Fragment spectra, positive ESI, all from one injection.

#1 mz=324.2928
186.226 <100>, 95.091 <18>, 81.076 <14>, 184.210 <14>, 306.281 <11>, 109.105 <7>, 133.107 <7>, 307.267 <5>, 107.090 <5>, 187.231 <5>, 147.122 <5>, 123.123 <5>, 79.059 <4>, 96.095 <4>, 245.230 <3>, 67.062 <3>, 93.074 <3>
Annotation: Ion formula C20H38NO2+; adduct and structure open. Some main peaks are unassigned, so the spectrum may be mixed. Observed at 7.4 min.

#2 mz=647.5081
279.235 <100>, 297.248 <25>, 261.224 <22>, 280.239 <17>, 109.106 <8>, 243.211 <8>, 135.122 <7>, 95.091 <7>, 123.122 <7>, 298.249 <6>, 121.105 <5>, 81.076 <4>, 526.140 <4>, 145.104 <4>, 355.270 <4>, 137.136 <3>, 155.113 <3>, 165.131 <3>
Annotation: Ion formula probably C36H71O9+. Observed at 6.2 min.
Peak formulas, by exact mass: 243.211 = C18H27+; 261.224 = C18H29O+; 279.235 = C18H31O2+

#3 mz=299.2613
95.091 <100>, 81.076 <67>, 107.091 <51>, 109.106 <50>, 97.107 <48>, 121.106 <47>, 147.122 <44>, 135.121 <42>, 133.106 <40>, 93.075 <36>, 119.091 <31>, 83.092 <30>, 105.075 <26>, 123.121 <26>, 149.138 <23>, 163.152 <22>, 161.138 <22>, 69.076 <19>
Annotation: Ion formula C18H35O3+; adduct and structure open. This scan alone may not settle the call. Some main peaks are unassigned, so the spectrum may be mixed. Observed at 6.8 min.

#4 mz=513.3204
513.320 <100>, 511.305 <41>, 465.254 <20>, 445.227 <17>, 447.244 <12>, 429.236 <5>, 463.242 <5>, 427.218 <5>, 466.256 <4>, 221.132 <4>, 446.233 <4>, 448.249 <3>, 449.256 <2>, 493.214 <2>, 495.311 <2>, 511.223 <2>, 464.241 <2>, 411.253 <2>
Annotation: Ion formula probably C29H46NaO6+. This scan alone may not settle the call. Observed at 5.9 min.

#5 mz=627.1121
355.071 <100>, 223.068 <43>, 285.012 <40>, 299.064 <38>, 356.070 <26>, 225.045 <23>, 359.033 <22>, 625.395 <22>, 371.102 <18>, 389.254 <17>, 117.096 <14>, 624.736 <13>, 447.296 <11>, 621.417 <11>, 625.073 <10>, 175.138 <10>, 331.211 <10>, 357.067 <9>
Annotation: Reads as siloxane background ion. Observed at 9.0 min.

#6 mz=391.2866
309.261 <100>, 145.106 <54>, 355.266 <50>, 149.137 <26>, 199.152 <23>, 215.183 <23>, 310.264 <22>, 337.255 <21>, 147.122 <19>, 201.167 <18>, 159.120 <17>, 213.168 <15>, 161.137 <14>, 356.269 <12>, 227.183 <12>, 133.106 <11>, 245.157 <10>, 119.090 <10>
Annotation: Ion formula C24H39O4+; adduct and structure open. This scan alone may not settle the call. Observed at 5.8 min.

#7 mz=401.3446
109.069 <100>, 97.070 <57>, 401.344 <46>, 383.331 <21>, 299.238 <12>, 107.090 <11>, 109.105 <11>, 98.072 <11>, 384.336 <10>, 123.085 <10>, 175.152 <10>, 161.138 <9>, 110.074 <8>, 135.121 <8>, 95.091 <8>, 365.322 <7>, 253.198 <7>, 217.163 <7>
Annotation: C27H45O2+; most likely C27H44O2 as [M+H]+. No structure assigned. Some main peaks are unassigned, so the spectrum may be mixed. Observed at 8.1 min.

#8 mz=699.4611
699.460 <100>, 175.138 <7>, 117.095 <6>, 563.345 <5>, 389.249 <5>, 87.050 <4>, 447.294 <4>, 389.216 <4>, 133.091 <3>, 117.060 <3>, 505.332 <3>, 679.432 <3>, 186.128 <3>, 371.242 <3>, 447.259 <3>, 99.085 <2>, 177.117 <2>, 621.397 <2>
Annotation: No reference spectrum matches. No confident formula. Observed at 8.6 min.

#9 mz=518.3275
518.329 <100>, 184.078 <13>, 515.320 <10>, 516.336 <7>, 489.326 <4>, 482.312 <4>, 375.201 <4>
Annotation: Ion formula probably C26H49NO7P+. This scan alone may not settle the call. Observed at 7.1 min.

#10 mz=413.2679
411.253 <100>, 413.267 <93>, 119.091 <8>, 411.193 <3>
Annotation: Ion formula C24H38NaO4+; adduct and structure open. This scan alone may not settle the call. Observed at 5.9 min.

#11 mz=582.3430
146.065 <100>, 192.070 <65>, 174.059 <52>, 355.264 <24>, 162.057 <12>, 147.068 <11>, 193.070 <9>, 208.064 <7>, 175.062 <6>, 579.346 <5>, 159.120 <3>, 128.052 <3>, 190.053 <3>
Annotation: Ion formula probably C34H48NO7+. This scan alone may not settle the call. Observed at 6.0 min.

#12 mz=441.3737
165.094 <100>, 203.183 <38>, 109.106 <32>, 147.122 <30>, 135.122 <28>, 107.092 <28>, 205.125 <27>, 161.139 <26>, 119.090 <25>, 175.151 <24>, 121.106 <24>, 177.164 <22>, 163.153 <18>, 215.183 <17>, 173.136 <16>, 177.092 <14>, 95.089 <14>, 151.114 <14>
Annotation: Ion formula probably C30H49O2+. Some main peaks are unassigned, so the spectrum may be mixed. Observed at 7.6 min.

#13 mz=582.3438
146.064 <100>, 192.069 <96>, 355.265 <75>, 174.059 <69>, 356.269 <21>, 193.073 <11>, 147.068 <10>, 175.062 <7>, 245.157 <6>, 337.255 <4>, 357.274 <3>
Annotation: Ion formula C34H48NO7+; adduct and structure open. This scan alone may not settle the call. Observed at 6.2 min.

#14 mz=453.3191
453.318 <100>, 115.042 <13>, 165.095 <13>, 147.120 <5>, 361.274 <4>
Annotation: Ion formula C24H46NaO6+; adduct and structure open. This scan alone may not settle the call. Observed at 6.9 min.

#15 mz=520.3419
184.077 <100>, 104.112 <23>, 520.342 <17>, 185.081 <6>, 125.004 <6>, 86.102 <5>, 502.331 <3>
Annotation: C26H51NO7P+; most likely C26H50NO7P as [M+H]+. No structure assigned. Observed at 6.4 min.
Peak formulas, by exact mass: 184.077 = C12H10NO+; 520.342 = C26H51NO7P+ (precursor)

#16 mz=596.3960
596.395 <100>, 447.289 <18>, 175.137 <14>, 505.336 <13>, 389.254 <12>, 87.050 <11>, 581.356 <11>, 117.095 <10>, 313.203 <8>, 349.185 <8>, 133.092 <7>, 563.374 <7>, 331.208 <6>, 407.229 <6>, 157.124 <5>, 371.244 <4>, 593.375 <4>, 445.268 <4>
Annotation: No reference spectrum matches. No confident formula. Mass differences fit C3H9NO2 to 505.336. Observed at 8.9 min.

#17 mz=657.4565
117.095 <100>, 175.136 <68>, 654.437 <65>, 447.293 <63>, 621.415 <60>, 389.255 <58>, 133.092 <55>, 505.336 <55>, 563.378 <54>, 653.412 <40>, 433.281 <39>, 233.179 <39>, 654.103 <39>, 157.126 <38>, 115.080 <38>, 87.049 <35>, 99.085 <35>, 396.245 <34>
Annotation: Ion formula probably C34H66NaO10+. This spectrum alone may not be enough to confirm it. Some main peaks are unassigned, so the spectrum may be mixed. Observed at 9.6 min.

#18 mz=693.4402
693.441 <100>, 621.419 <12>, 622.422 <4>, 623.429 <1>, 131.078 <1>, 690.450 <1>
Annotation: C33H66NaO13+; most likely C33H66O13 as [M+Na]+. No structure assigned. Another ion of the same compound would help confirm this. Observed at 6.0 min.

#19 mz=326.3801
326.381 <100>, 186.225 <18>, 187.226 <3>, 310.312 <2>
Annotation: Likely Didecyl-dimethylammonium, CCCCCCCCCC[N+](C)(C)CCCCCCCCCC or a close isomer (C22H48N, [M]+). Observed at 7.5 min.

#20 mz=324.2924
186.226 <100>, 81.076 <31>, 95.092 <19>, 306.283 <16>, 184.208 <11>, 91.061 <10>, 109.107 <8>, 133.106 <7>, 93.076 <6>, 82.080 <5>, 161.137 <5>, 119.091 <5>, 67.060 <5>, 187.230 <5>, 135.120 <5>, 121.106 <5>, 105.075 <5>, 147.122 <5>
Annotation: Ion formula C20H38NO2+; adduct and structure open. Some main peaks are unassigned, so the spectrum may be mixed. Observed at 7.4 min.

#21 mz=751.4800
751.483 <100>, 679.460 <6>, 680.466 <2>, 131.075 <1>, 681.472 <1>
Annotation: Ion formula probably C36H72NaO14+. Another ion of the same compound would help confirm this. Observed at 6.3 min.
Peak formulas, by exact mass: 679.460 = C33H68NaO12+ (loss of C3H4O2); 751.483 = C36H72NaO14+ (precursor)

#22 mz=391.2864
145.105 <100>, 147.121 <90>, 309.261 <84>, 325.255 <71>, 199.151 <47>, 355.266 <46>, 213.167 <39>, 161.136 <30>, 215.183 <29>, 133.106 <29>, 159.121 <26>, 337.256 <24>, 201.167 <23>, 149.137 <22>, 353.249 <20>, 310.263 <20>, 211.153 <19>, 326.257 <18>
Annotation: Ion formula C24H39O4+; adduct and structure open. This scan alone may not settle the call. Some main peaks are unassigned, so the spectrum may be mixed. Observed at 5.9 min.

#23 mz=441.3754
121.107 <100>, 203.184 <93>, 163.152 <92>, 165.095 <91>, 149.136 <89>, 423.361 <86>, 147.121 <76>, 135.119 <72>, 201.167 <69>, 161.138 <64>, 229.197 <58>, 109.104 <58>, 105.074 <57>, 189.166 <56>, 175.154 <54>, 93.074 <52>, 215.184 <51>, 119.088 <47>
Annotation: Ion formula C30H49O2+; adduct and structure open. Some main peaks are unassigned, so the spectrum may be mixed. Observed at 7.6 min.

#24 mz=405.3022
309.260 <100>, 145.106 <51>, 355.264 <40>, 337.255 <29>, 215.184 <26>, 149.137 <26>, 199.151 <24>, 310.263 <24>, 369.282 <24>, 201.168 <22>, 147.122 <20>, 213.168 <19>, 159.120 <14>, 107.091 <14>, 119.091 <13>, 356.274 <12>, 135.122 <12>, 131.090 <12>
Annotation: Ion formula C25H41O4+; adduct and structure open. This scan alone may not settle the call. Observed at 6.7 min.

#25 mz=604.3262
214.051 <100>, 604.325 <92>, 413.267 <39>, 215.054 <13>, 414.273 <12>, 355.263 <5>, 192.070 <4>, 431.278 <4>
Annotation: Ion formula probably C34H47NNaO7+. Observed at 6.2 min.
Peak formulas, by exact mass: 214.051 = C12H8NO3+; 604.325 = C34H47NNaO7+ (precursor)
Structure candidates for C34H47NO7 [M+Na]+, most likely first: CC(CCC(=O)O)C1CCC2C3C(O)CC4CC(OC(=O)CC5C(=O)Nc6ccccc65)CCC4(C)C3CC(O)C12C (in silico): 0.23; none of these: 0.77

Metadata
Source: Mus musculus
Instrument: impact
Preparation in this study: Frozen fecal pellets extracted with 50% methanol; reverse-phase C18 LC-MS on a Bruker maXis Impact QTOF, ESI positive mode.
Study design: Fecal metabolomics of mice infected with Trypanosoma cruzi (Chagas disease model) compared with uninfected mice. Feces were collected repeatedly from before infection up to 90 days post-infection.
Treatment: uninfected control
Infection phase: pre
Extract: 50% methanol
Health: healthy
Material: feces
Time: day 0 post-infection
Latitude and longitude as deposited: 32.84 N, 117.26 W
Method: LC-MS C18 positive ESI, maXis Impact
